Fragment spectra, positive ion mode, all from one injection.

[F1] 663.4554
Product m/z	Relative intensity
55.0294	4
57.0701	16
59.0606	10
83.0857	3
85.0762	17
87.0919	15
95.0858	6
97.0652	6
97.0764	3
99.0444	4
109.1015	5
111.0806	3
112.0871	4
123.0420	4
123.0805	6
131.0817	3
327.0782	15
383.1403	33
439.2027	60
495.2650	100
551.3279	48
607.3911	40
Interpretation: Likely Tris(2,4-di-tert-butylphenyl)phosphate, CC(C)(C)c1ccc(OP(=O)(Oc2ccc(C(C)(C)C)cc2C(C)(C)C)Oc2ccc(C(C)(C)C)cc2C(C)(C)C)c(C(C)(C)C)c1 or a close isomer (C42H63O4P, [M+H]+). Estimated probability 0.76. tR 660 s.
Structure candidates for C42H63O4P [M+H]+, most likely first: Tris(2,4-di-tert-butylphenyl)phosphate, CC(C)(C)c1ccc(OP(=O)(Oc2ccc(C(C)(C)C)cc2C(C)(C)C)Oc2ccc(C(C)(C)C)cc2C(C)(C)C)c(C(C)(C)C)c1, p=0.29; tris(3,5-ditert-butylphenyl) phosphate, CC(C)(C)c1cc(OP(=O)(Oc2cc(C(C)(C)C)cc(C(C)(C)C)c2)Oc2cc(C(C)(C)C)cc(C(C)(C)C)c2)cc(C(C)(C)C)c1, p=0.05; tris[2-(2,4,4-trimethylpentan-2-yl)phenyl] phosphate, CC(C)(C)CC(C)(C)c1ccccc1OP(=O)(Oc1ccccc1C(C)(C)CC(C)(C)C)Oc1ccccc1C(C)(C)CC(C)(C)C, p=0.05; other, p=0.61
Peaks: 57.0701 C4H9+; 95.0858 C7H11+; 97.0652 C6H9O+; 109.1015 C8H13+; 327.0782 C18H16O4P+; 383.1403 C22H24O4P+; 439.2027 C26H32O4P+; 495.2650 C30H40O4P+; 551.3279 C34H48O4P+; 607.3911 C38H56O4P+ (C4H8 lost)

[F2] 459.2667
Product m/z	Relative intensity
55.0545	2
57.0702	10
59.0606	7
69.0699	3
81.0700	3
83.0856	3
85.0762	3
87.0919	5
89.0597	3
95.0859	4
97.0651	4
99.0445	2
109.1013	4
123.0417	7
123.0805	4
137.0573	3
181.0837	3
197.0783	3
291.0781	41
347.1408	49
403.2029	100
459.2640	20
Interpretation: Ion formula probably C27H40O4P+. Estimated probability 0.54. tR 662 s.
Peaks: 57.0702 C4H9+; 95.0859 C7H11+; 97.0651 C6H9O+; 291.0781 C15H16O4P+; 347.1408 C19H24O4P+; 403.2029 C23H32O4P+ (C4H8 lost); 459.2640 C27H40O4P+ (precursor)

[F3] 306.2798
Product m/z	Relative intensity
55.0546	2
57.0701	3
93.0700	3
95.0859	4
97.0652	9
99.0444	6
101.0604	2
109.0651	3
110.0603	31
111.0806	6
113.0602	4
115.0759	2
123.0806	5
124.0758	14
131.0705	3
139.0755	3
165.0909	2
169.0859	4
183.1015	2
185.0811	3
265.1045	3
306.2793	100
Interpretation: Likely 4-(tetradecylamino)phenol, CCCCCCCCCCCCCCNc1ccc(O)cc1 or a close isomer (C20H35NO, [M+H]+). Estimated probability 0.75. tR 665 s.
Structure candidates for C20H35NO [M+H]+, most likely first: 4-(tetradecylamino)phenol, CCCCCCCCCCCCCCNc1ccc(O)cc1, p=0.34; 4-(12-methyltridecylamino)phenol, CC(C)CCCCCCCCCCCNc1ccc(O)cc1, p=0.05; CCCCCCCCCCCCCNc1ccc(OC)cc1, p=0.03; other, p=0.58
Peaks: 55.0546 C4H7+; 57.0701 C4H9+; 93.0700 C7H9+; 95.0859 C7H11+; 97.0652 C6H9O+; 109.0651 C7H9O+; 110.0603 C6H8NO+; 111.0806 C7H11O+; 124.0758 C7H10NO+; 306.2793 C20H36NO+ (precursor)

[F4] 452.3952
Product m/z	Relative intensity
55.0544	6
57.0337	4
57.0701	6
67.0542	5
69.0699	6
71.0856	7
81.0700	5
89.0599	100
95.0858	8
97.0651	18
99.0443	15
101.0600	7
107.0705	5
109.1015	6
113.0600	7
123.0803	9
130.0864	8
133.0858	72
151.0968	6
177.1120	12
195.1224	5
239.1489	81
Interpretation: Likely CCCCCCCCCCCCCCOCCOCCOCCOCCOCCO or a close isomer (C24H50O6, [M+NH4]+). Class: Organooxygen compounds. Estimated probability 0.71. tR 669 s.
Structure candidates for C24H50O6 [M+NH4]+, most likely first: CCCCCCCCCCCCCCOCCOCCOCCOCCOCCO, p=0.71; other, p=0.29
Peaks: 55.0544 C4H7+; 57.0337 C3H5O+; 57.0701 C4H9+; 67.0542 C5H7+; 69.0699 C5H9+; 71.0856 C5H11+; 81.0700 C6H9+; 95.0858 C7H11+; 97.0651 C6H9O+; 99.0443 C5H7O2+; 101.0600 C5H9O2+; 107.0705 C4H11O3+; 109.1015 C8H13+; 113.0600 C6H9O2+; 151.0968 C6H15O4+; 195.1224 C8H19O5+; 239.1489 C10H23O6+

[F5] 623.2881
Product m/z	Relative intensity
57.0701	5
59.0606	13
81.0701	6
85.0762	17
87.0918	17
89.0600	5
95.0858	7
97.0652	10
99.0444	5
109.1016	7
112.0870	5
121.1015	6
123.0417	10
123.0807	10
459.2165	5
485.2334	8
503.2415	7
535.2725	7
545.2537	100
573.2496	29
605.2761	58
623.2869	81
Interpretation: Ion formula probably C36H39N4O6+. Estimated probability 0.56. tR 671 s.
Peaks: 57.0701 C4H9+; 59.0606 C2H7N2+; 81.0701 C6H9+; 85.0762 C4H9N2+; 87.0918 C4H11N2+; 95.0858 C7H11+; 97.0652 C6H9O+; 99.0444 C5H7O2+; 109.1016 C8H13+; 112.0870 C5H10N3+; 459.2165 C29H31O5+; 545.2537 C34H33N4O3+ (C2H6O3 lost); 573.2496 C35H33N4O4+ (CH6O2 lost); 605.2761 C36H37N4O5+ (H2O lost); 623.2869 C36H39N4O6+ (precursor)

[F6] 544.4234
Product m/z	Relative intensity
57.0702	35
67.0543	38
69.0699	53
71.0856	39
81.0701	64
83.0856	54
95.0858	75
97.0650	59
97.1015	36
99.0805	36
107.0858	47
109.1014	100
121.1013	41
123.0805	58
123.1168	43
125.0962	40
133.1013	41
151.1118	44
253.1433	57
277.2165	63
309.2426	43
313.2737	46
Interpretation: Ion formula probably C30H58NO7+. Estimated probability 0.68. tR 673 s.
Peaks: 57.0702 C4H9+; 67.0543 C5H7+; 69.0699 C5H9+; 71.0856 C5H11+; 81.0701 C6H9+; 83.0856 C6H11+; 95.0858 C7H11+; 97.0650 C6H9O+; 97.1015 C7H13+; 99.0805 C6H11O+; 107.0858 C8H11+; 109.1014 C8H13+; 123.1168 C9H15+; 133.1013 C10H13+; 151.1118 C10H15O+; 253.1433 C14H21O4+; 277.2165 C18H29O2+; 309.2426 C19H33O3+; 313.2737 C19H37O3+

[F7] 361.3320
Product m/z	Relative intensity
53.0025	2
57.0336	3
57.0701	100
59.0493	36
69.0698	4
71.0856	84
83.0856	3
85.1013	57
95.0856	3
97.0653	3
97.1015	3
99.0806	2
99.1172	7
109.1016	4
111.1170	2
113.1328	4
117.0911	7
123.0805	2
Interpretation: [M+H]+ of C21H44O4; a weak lead is 1-[1-(1-dodecoxypropan-2-yloxy)propan-2-yloxy]propan-2-ol, CCCCCCCCCCCCOCC(C)OCC(C)OCC(C)O or something close to it. Estimated probability 0.52. tR 674 s.
Structure candidates for C21H44O4 [M+H]+, most likely first: 1-[1-(1-dodecoxypropan-2-yloxy)propan-2-yloxy]propan-2-ol, CCCCCCCCCCCCOCC(C)OCC(C)OCC(C)O, p=0.52; 2-[2-(2-dodecoxypropoxy)propoxy]propan-1-ol, CCCCCCCCCCCCOC(C)COC(C)COC(C)CO, p=0.08; other, p=0.40
Peaks: 57.0701 C4H9+; 59.0493 C3H7O+; 71.0856 C5H11+; 85.1013 C6H13+; 99.1172 C7H15+; 113.1328 C8H17+; 117.0911 C6H13O2+

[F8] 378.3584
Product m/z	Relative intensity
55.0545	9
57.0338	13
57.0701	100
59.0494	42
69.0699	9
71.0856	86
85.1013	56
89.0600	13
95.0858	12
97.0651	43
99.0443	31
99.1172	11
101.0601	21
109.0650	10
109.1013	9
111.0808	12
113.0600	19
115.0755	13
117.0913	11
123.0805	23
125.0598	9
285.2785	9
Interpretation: Likely formula C21H44O4 ([M+NH4]+, ion C21H48NO4+). Estimated probability 0.74. tR 674 s.
Structure candidates for C21H44O4 [M+NH4]+, most likely first: 1-[1-(1-dodecoxypropan-2-yloxy)propan-2-yloxy]propan-2-ol, CCCCCCCCCCCCOCC(C)OCC(C)OCC(C)O, p=0.28; 2-[2-(2-pentadecoxyethoxy)ethoxy]ethanol, CCCCCCCCCCCCCCCOCCOCCOCCO, p=0.08; other, p=0.64
Peaks: 55.0545 C4H7+; 57.0338 C3H5O+; 57.0701 C4H9+; 59.0494 C3H7O+; 69.0699 C5H9+; 71.0856 C5H11+; 85.1013 C6H13+; 95.0858 C7H11+; 97.0651 C6H9O+; 99.0443 C5H7O2+; 99.1172 C7H15+; 101.0601 C5H9O2+; 109.0650 C7H9O+; 109.1013 C8H13+; 111.0808 C7H11O+; 113.0600 C6H9O2+; 115.0755 C6H11O2+; 117.0913 C6H13O2+; 285.2785 C18H37O2+ (C3H11NO2 lost)

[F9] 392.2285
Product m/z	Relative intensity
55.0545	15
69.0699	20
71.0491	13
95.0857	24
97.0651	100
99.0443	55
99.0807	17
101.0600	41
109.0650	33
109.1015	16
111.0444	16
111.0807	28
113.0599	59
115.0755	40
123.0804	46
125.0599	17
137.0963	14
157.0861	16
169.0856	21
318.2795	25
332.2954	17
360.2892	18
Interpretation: Ion formula probably C18H34NO8+. Estimated probability 0.80. tR 677 s.
Peaks: 55.0545 C4H7+; 69.0699 C5H9+; 71.0491 C4H7O+; 95.0857 C7H11+; 97.0651 C6H9O+; 99.0443 C5H7O2+; 99.0807 C6H11O+; 101.0600 C5H9O2+; 109.0650 C7H9O+; 109.1015 C8H13+; 111.0444 C6H7O2+; 111.0807 C7H11O+; 113.0599 C6H9O2+; 115.0755 C6H11O2+; 125.0599 C7H9O2+; 157.0861 C8H13O3+; 169.0856 C9H13O3+

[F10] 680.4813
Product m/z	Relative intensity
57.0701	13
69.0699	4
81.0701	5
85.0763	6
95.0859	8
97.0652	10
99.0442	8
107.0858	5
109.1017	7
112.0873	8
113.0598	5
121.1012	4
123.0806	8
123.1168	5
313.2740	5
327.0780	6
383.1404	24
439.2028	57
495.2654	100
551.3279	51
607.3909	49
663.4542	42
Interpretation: [M+NH4]+ of C42H63O4P, probably Tris(2,4-di-tert-butylphenyl)phosphate, CC(C)(C)c1ccc(OP(=O)(Oc2ccc(C(C)(C)C)cc2C(C)(C)C)Oc2ccc(C(C)(C)C)cc2C(C)(C)C)c(C(C)(C)C)c1. Class: Organic phosphoric acids and derivatives. Estimated probability 0.81. tR 680 s.
Structure candidates for C42H63O4P [M+NH4]+, most likely first: Tris(2,4-di-tert-butylphenyl)phosphate, CC(C)(C)c1ccc(OP(=O)(Oc2ccc(C(C)(C)C)cc2C(C)(C)C)Oc2ccc(C(C)(C)C)cc2C(C)(C)C)c(C(C)(C)C)c1, p=0.81; other, p=0.19
Peaks: 57.0701 C4H9+ (piece *C(C)(C)C); 69.0699 C5H9+; 81.0701 C6H9+; 95.0859 C7H11+; 97.0652 C6H9O+; 107.0858 C8H11+; 109.1017 C8H13+; 123.1168 C9H15+; 327.0780 C18H16O4P+; 383.1404 C22H24O4P+; 439.2028 C26H32O4P+; 495.2654 C30H40O4P+; 551.3279 C34H48O4P+; 607.3909 C38H56O4P+ (C4H11N lost); 663.4542 C42H64O4P+ (NH3 lost)

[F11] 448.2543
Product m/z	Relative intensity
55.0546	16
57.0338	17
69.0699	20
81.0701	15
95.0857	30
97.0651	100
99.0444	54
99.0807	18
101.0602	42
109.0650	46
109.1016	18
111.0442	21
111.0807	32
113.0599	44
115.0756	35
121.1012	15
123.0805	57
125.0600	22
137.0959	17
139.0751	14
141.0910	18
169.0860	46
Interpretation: Ion formula probably C21H38NO9+. This ion alone may not settle the call. Estimated probability 0.71. tR 684 s.
Peaks: 55.0546 C4H7+; 57.0338 C3H5O+; 69.0699 C5H9+; 81.0701 C6H9+; 95.0857 C7H11+; 97.0651 C6H9O+; 99.0444 C5H7O2+; 99.0807 C6H11O+; 101.0602 C5H9O2+; 109.0650 C7H9O+; 109.1016 C8H13+; 111.0442 C6H7O2+; 111.0807 C7H11O+; 113.0599 C6H9O2+; 115.0756 C6H11O2+; 125.0600 C7H9O2+; 139.0751 C8H11O2+; 141.0910 C8H13O2+; 169.0860 C9H13O3+

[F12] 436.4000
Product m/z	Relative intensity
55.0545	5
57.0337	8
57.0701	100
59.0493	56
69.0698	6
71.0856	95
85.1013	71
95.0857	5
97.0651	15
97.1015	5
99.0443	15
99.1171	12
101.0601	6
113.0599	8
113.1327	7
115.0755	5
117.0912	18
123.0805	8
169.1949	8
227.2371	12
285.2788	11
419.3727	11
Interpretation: [M+NH4]+ of C24H50O5; a weak lead is CCCCCCCCCCCCOCC(C)OCC(C)OCC(C)OCC(C)O or something close to it. Estimated probability 0.54. tR 686 s.
Structure candidates for C24H50O5 [M+NH4]+, most likely first: CCCCCCCCCCCCOCC(C)OCC(C)OCC(C)OCC(C)O, p=0.54; 2-[2-[2-(2-dodecoxypropoxy)propoxy]propoxy]propan-1-ol, CCCCCCCCCCCCOC(C)COC(C)COC(C)COC(C)CO, p=0.21; other, p=0.25
Peaks: 55.0545 C4H7+; 57.0337 C3H5O+; 57.0701 C4H9+; 59.0493 C3H7O+; 69.0698 C5H9+; 71.0856 C5H11+; 85.1013 C6H13+; 95.0857 C7H11+; 97.0651 C6H9O+; 97.1015 C7H13+; 99.0443 C5H7O2+; 99.1171 C7H15+; 101.0601 C5H9O2+; 113.0599 C6H9O2+; 113.1327 C8H17+; 115.0755 C6H11O2+; 117.0912 C6H13O2+; 169.1949 C12H25+; 227.2371 C15H31O+; 419.3727 C24H51O5+ (NH3 lost)

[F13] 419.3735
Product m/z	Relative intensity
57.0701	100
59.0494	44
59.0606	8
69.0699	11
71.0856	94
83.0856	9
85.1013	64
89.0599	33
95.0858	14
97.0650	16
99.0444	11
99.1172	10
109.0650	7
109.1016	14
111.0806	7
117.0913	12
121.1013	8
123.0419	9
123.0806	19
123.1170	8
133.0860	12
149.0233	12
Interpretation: Ion formula probably C24H51O5+. Estimated probability 0.55. tR 689 s.
Structure candidates for C24H50O5 [M+H]+, most likely first: CCCCCCCCCCCCOCC(C)OCC(C)OCC(C)OCC(C)O, p=0.37; 2-[2-[2-(2-dodecoxypropoxy)propoxy]propoxy]propan-1-ol, CCCCCCCCCCCCOC(C)COC(C)COC(C)COC(C)CO, p=0.05; other, p=0.58
Peaks: 57.0701 C4H9+; 59.0494 C3H7O+; 69.0699 C5H9+; 71.0856 C5H11+; 83.0856 C6H11+; 85.1013 C6H13+; 95.0858 C7H11+; 97.0650 C6H9O+; 99.0444 C5H7O2+; 99.1172 C7H15+; 109.0650 C7H9O+; 109.1016 C8H13+; 111.0806 C7H11O+; 117.0913 C6H13O2+; 123.1170 C9H15+

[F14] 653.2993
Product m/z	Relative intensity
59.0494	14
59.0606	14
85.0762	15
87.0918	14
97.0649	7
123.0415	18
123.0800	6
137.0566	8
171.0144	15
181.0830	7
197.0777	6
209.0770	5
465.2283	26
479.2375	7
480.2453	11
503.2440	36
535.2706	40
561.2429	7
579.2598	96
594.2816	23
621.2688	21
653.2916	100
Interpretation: Low-mass fragments fit 97.0649 C6H9O+, 87.0918 C4H11N2+, 85.0762 C4H9N2+, 59.0606 C2H7N2+, 59.0494 C3H7O+. No confident formula. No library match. tR 690 s.

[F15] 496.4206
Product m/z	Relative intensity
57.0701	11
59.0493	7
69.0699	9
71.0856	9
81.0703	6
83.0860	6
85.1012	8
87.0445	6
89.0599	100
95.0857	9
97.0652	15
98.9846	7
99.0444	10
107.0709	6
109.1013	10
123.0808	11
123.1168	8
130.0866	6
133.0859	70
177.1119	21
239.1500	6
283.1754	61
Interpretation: Ion formula probably C26H58NO7+. Estimated probability 0.67. tR 691 s.
Structure candidates for C26H54O7 [M+NH4]+, most likely first: 3,6,9,12,15,18-Hexaoxadotriacontan-1-ol, CCCCCCCCCCCCCCOCCOCCOCCOCCOCCOCCO, p=0.41; other, p=0.59
Peaks: 57.0701 C4H9+; 59.0493 C3H7O+; 69.0699 C5H9+; 71.0856 C5H11+; 81.0703 C6H9+; 83.0860 C6H11+; 85.1012 C6H13+; 87.0445 C4H7O2+; 95.0857 C7H11+; 97.0652 C6H9O+; 99.0444 C5H7O2+; 107.0709 C4H11O3+; 109.1013 C8H13+; 123.1168 C9H15+; 239.1500 C10H23O6+; 283.1754 C12H27O7+

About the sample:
Listed for the study as a whole: environmental samples, Synechococcus
MS platform: Q Exactive
Study design: An interlaboratory ring trial of non-targeted LC-MS/MS for dissolved organic matter. Seawater DOM extract was mixed with different proportions of Synechococcus algal extract and compared with an algae-only sample and a process blank with standards.
Method: positive mode, Q Exactive, MS2 DDA
Material: Synechococcus algae extract only
Study: DOM LCMS Interlab Ring Trial - Lab 2
Accession: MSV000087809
